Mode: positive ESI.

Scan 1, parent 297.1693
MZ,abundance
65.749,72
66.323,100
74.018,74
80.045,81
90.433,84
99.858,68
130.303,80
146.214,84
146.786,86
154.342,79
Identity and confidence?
Best ion formula, uncertain: C16H25O5+. This ion alone may not settle the call. Some main peaks are unassigned, so the spectrum may be mixed. The spectrum may be mixed. RT = 8.0 min CE 30.

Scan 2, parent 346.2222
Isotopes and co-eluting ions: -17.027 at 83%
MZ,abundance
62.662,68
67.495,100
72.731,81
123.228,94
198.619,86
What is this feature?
Best ion formula, uncertain: C17H32NO6+. A better scan would help confirm this. Some main peaks are unassigned, so the spectrum may be mixed. RT = 8.0 min CE 30.

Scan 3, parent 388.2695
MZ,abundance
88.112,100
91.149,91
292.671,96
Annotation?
Best ion formula, uncertain: C20H38NO6+. A better scan would help confirm this. Some main peaks are unassigned, so the spectrum may be mixed. RT = 8.0 min CE 30.

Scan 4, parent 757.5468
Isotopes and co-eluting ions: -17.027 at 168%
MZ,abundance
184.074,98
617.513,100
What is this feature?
Ion formula C41H78N2O8P+; adduct and structure open. This ion alone may not settle the call. RT = 8.0 min CE 30.
Annotated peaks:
184.074: C5H15NO4P+
617.513: C39H69O5+

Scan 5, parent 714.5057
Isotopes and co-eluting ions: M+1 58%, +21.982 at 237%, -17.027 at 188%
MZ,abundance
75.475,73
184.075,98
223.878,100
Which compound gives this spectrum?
Best ion formula, uncertain: C39H73NO8P+. A better scan would help confirm this. Some main peaks are unassigned, so the spectrum may be mixed. RT = 8.0 min CE 30.

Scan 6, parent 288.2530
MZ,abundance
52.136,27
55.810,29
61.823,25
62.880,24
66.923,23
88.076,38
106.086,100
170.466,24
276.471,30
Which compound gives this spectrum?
[M+H]+ of C16H33NO3; a weak lead is Lauryl diethanolamide, CCCCCCCCCCCC(=O)N(CCO)CCO or something close to it. Some main peaks are unassigned, so the spectrum may be mixed. The spectrum may be mixed. RT = 8.1 min CE 30.

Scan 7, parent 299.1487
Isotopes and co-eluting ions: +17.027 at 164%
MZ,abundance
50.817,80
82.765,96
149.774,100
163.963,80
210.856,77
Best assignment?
Best ion formula, uncertain: C15H23O6+. This ion alone may not settle the call. Some main peaks are unassigned, so the spectrum may be mixed. RT = 8.0 min CE 30.

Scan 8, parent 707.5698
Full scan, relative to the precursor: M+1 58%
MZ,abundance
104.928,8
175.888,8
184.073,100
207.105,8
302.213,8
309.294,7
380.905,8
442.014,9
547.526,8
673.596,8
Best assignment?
A weak lead: SM 33:0;O3, C38H79N2O7P, [M+H]+. RT = 8.1 min CE 30.
Annotated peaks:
184.073: C5H15NO4P+

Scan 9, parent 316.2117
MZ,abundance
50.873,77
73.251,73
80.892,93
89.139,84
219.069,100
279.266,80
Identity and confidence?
Best ion formula, uncertain: C16H30NO5+. A better scan would help confirm this. Some main peaks are unassigned, so the spectrum may be mixed. RT = 8.0 min CE 30.

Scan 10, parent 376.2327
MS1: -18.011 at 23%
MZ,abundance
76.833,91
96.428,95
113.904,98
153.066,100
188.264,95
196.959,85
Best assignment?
Best ion formula, uncertain: C18H34NO7+. A better scan would help confirm this. Some main peaks are unassigned, so the spectrum may be mixed. RT = 8.1 min CE 30.

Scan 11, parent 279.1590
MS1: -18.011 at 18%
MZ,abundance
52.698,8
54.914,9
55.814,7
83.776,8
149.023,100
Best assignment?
Ion C16H23O4+, likely [M+H]+ of C16H22O4; structure open. Likely class: Benzene and substituted derivatives. A better scan would help confirm this. RT = 8.1 min CE 30.
Annotated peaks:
149.023: C8H5O3+
Possible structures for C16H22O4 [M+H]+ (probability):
Dibutyl phthalate, CCCCOC(=O)c1ccccc1C(=O)OCCCC 0.29
Diisobutyl phthalate, CC(C)COC(=O)c1ccccc1C(=O)OCC(C)C 0.13
Octyl hydrogen phthalate, CCCCCCCCOC(=O)c1ccccc1C(=O)O 0.03
other 0.55

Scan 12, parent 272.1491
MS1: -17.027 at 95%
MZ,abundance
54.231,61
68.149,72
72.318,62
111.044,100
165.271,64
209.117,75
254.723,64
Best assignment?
Ion formula C13H22NO5+; adduct and structure open. A better scan would help confirm this. Some main peaks are unassigned, so the spectrum may be mixed. RT = 8.0 min CE 30.

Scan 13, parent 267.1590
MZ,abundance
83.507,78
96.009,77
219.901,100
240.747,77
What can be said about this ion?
Ion formula C15H23O4+; adduct and structure open. A better scan would help confirm this. Some main peaks are unassigned, so the spectrum may be mixed. RT = 8.0 min CE 30.

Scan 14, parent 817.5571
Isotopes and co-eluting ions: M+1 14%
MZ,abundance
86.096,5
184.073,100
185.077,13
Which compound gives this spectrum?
Best ion formula, uncertain: C47H79NO8P+. RT = 8.0 min CE 30.

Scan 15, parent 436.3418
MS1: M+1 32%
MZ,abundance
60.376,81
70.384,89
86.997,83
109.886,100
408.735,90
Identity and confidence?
Ion formula C26H46NO4+; adduct and structure open. A better scan would help confirm this. Some main peaks are unassigned, so the spectrum may be mixed. RT = 8.0 min CE 30.

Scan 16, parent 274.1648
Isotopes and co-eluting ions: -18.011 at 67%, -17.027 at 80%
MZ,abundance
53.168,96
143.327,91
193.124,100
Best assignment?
Ion formula C13H24NO5+; adduct and structure open. A better scan would help confirm this. RT = 8.0 min CE 30.

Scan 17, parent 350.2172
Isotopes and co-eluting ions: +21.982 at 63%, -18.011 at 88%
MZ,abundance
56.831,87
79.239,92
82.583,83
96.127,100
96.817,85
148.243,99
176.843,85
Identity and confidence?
Best ion formula, uncertain: C16H32NO7+. This ion alone may not settle the call. Some main peaks are unassigned, so the spectrum may be mixed. RT = 8.1 min CE 30.

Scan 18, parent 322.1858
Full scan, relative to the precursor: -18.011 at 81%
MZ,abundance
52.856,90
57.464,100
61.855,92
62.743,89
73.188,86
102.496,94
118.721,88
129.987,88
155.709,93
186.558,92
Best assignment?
Best ion formula, uncertain: C14H28NO7+. A better scan would help confirm this. Some main peaks are unassigned, so the spectrum may be mixed. RT = 8.0 min CE 30.

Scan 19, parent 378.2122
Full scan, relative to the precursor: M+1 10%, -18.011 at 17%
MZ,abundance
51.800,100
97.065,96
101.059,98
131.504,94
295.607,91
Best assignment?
Best ion formula, uncertain: C17H32NO8+. A better scan would help confirm this. Some main peaks are unassigned, so the spectrum may be mixed. RT = 8.0 min CE 30.

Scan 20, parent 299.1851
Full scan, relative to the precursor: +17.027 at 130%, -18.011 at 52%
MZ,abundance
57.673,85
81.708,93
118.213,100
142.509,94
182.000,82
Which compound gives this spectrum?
Best ion formula, uncertain: C16H27O5+. This ion alone may not settle the call. Some main peaks are unassigned, so the spectrum may be mixed. RT = 8.0 min CE 30.

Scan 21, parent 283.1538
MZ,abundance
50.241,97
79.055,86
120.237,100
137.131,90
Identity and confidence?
Ion formula C15H23O5+; adduct and structure open. A better scan would help confirm this. Some main peaks are unassigned, so the spectrum may be mixed. The spectrum may be mixed. RT = 8.0 min CE 30.

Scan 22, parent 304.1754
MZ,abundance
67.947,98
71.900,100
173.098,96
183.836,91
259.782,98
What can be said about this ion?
Best ion formula, uncertain: C14H26NO6+. This ion alone may not settle the call. Some main peaks are unassigned, so the spectrum may be mixed. The spectrum may be mixed. RT = 8.0 min CE 30.

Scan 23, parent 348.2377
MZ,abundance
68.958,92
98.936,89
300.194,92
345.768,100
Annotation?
Best ion formula, uncertain: C17H34NO6+. This ion alone may not settle the call. Some main peaks are unassigned, so the spectrum may be mixed. The spectrum may be mixed. RT = 8.0 min CE 30.

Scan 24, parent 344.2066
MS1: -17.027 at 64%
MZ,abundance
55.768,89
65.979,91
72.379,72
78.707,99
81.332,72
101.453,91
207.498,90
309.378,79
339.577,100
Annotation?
Best ion formula, uncertain: C17H30NO6+. This ion alone may not settle the call. Some main peaks are unassigned, so the spectrum may be mixed. RT = 8.0 min CE 30.

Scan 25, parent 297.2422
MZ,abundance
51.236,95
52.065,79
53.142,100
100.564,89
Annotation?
Best ion formula, uncertain: C18H33O3+. A better scan would help confirm this. Some main peaks are unassigned, so the spectrum may be mixed. The spectrum may be mixed. RT = 8.0 min CE 30.

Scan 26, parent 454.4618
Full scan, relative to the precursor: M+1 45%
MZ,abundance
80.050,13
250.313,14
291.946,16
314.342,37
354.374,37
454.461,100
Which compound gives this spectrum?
Best ion formula, uncertain: C29H60NO2+. RT = 8.0 min CE 30.

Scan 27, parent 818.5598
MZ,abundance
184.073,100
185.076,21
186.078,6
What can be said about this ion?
Best ion formula, uncertain: C47H79NO8P+. RT = 8.0 min CE 30.

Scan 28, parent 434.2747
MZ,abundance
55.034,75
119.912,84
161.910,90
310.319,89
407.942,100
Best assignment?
Best ion formula, uncertain: C21H40NO8+. A better scan would help confirm this. Some main peaks are unassigned, so the spectrum may be mixed. The spectrum may be mixed. RT = 8.0 min CE 30.

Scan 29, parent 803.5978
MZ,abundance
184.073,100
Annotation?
A weak lead: PC 36:2;O, C44H84NO9P, [M+H]+. The selected precursor is its M+1 isotope peak. The spectrum may be mixed. RT = 8.0 min CE 30.

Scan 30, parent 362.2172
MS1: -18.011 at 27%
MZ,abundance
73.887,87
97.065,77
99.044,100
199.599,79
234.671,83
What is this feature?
Best ion formula, uncertain: C17H32NO7+. Some main peaks are unassigned, so the spectrum may be mixed. RT = 8.0 min CE 30.

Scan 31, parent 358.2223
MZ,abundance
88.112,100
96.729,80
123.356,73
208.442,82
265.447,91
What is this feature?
Best ion formula, uncertain: C18H32NO6+. This ion alone may not settle the call. Some main peaks are unassigned, so the spectrum may be mixed. The spectrum may be mixed. RT = 8.1 min CE 30.

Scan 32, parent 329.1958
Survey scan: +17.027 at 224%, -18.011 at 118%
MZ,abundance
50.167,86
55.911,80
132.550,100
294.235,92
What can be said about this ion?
Best ion formula, uncertain: C17H29O6+. This ion alone may not settle the call. Some main peaks are unassigned, so the spectrum may be mixed. RT = 8.1 min CE 30.

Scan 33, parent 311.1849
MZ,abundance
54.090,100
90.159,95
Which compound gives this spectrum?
Best ion formula, uncertain: C17H27O5+. This ion alone may not settle the call. Some main peaks are unassigned, so the spectrum may be mixed. The spectrum may be mixed. RT = 8.0 min CE 30.

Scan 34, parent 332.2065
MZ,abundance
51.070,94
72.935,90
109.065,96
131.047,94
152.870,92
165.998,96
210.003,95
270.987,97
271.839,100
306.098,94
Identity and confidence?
Best ion formula, uncertain: C16H30NO6+. A better scan would help confirm this. Some main peaks are unassigned, so the spectrum may be mixed. The spectrum may be mixed. RT = 8.0 min CE 30.

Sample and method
Organism or sample type: Caenorhabditis elegans
MS platform: Thermo Orbitrap ID-X Tribrid
Medium: NGM plates with OP50, 51 mM NaCl
Time: day 1 adult
Material: whole worms (day 1 adults)
Method: positive mode lipidomics, C18
Genotype: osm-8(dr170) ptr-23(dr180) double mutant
Sample metadata: sample source: C.Elegans tissue
Title: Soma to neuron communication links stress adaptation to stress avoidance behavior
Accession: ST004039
